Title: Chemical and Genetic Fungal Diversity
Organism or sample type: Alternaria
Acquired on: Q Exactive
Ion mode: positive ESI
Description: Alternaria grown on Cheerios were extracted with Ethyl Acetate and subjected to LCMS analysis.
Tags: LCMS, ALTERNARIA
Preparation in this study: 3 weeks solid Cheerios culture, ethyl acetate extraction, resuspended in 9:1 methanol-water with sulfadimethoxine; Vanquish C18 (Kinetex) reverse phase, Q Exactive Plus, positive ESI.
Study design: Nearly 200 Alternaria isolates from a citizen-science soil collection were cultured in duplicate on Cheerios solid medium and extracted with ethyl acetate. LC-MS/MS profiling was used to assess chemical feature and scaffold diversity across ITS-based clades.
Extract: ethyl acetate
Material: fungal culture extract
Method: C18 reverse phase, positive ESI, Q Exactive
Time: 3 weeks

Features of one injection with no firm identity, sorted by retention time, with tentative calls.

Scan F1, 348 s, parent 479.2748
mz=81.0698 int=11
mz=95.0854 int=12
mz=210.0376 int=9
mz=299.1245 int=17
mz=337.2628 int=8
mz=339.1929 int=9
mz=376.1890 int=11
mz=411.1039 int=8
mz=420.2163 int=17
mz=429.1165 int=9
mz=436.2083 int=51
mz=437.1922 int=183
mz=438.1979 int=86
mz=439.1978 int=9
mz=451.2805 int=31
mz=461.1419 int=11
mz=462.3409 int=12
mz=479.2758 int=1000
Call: Best ion formula, uncertain: C28H40NaO5+. This ion alone may not settle the call.

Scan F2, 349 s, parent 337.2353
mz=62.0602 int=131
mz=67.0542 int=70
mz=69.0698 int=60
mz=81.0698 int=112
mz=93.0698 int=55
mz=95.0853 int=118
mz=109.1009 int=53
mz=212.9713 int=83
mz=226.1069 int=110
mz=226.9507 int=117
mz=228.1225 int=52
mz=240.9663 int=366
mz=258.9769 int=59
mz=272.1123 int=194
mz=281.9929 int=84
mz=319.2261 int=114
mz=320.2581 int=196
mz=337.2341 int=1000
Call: Losses from the precursor: H2O to 319.2261. By mass alone: 109.1009 C8H13+, 95.0853 C7H11+, 93.0698 C7H9+, 81.0698 C6H9+, 69.0698 C5H9+, 67.0542 C5H7+, 62.0602 C2H8NO+. No confident formula. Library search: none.

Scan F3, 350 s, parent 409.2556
mz=69.0699 int=328 [C5H9+]
mz=81.0698 int=715 [C6H9+]
mz=95.0490 int=334 [C6H7O+]
mz=95.0854 int=730 [C7H11+]
mz=107.0853 int=441 [C8H11+]
mz=109.1010 int=553 [C8H13+]
mz=119.0853 int=415 [C9H11+]
mz=121.1010 int=523
mz=123.0438 int=567 [C7H7O2+]
mz=133.1009 int=386 [C10H13+]
mz=135.1166 int=412 [C10H15+]
mz=251.2003 int=348 [C16H27O2+ (C7H10O4 lost)]
mz=267.1741 int=332
mz=295.2045 int=368 [C21H27O+ (C2H10O5 lost)]
mz=313.2162 int=540 [C21H29O2+ (C2H8O4 lost)]
mz=363.2521 int=283 [C22H35O4+ (CH2O2 lost)]
mz=373.2354 int=399 [C23H33O4+ (2 H2O lost)]
mz=391.2509 int=1000
Call: C23H37O6+; most likely C23H36O6 as [M+H]+. No structure assigned. Estimated probability 0.90.

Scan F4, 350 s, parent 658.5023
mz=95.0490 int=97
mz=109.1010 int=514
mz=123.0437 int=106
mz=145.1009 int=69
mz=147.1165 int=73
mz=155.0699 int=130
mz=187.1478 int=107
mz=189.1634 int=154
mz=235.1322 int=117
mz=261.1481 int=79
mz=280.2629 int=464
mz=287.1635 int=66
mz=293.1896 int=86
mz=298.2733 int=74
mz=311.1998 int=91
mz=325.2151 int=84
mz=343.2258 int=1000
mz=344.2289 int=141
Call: Ranked ion formulas (unconfirmed): C40H68NO6+ (score 0.90, explains 95%). If C40H68NO6+: peaks explained: 343.2258 C22H31O3+, 325.2151 C22H29O2+, 311.1998 C21H27O2+, 298.2733 C18H36NO2+, 293.1896 C21H25O+, 287.1635 C18H23O3+, 280.2629 C18H34NO+, 261.1481 C16H21O3+, 235.1322 C14H19O3+, 189.1634 C14H21+, 187.1478 C14H19+, 155.0699 C8H11O3+, 147.1165 C11H15+, 145.1009 C11H13+, 123.0437 C7H7O2+, 109.1010 C8H13+, 95.0490 C6H7O+. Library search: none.

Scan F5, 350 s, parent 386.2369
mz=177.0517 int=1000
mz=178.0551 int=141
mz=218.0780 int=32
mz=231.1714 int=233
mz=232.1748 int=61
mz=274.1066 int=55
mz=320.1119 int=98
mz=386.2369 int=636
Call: C22H34NaO4+; most likely C22H34O4 as [M+Na]+. No structure assigned. Likely class: Prenol lipids. What was isolated is the M+1 isotope of that ion. Estimated probability 0.86.

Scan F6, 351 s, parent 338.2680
mz=62.0601 int=634 [C2H8NO+]
mz=71.0854 int=161 [C5H11+]
mz=81.0697 int=61 [C6H9+]
mz=93.0697 int=49 [C7H9+]
mz=95.0853 int=56 [C7H11+]
mz=99.0802 int=171 [C6H11O+]
mz=121.1009 int=39
mz=135.1165 int=46 [C10H15+]
mz=151.1114 int=49 [C10H15O+ (C10H21NO2 lost)]
mz=161.1321 int=49 [C12H17+ (C8H19NO3 lost)]
mz=179.1426 int=110 [C12H19O+ (C8H17NO2 lost)]
mz=222.1846 int=186 [C14H24NO+ (C6H12O2 lost)]
mz=240.1951 int=276 [C14H26NO2+ (C6H10O lost)]
mz=240.9662 int=94
mz=277.2155 int=54 [C18H29O2+ (C2H7NO lost)]
mz=320.2574 int=1000 [C20H34NO2+ (H2O lost)]
mz=321.2642 int=111
mz=338.2682 int=301 [C20H36NO3+ (precursor)]
Call: Probably NAE 18:3;O, C20H35NO3, as [M+H]+. Estimated probability 0.82.

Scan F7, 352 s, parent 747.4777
mz=177.0518 int=297 [C8H10NaO3+]
mz=231.1714 int=80 [C14H24NaO+]
mz=385.2338 int=1000 [C22H34NaO4+]
mz=386.2372 int=196
Call: Best ion formula, uncertain: C44H68NaO8+. Likely class: Prenol lipids. Estimated probability 0.84.

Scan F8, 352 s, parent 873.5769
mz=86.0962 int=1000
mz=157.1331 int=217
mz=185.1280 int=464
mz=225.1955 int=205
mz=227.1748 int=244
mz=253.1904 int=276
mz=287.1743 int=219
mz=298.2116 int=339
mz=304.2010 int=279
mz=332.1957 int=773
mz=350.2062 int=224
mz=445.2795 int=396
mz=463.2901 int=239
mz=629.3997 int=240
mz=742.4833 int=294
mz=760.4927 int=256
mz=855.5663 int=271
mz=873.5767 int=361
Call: Losses from the precursor: H2O to 855.5663. By mass alone: 157.1331 C8H17N2O+, 86.0962 C5H12N+. No confident formula. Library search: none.
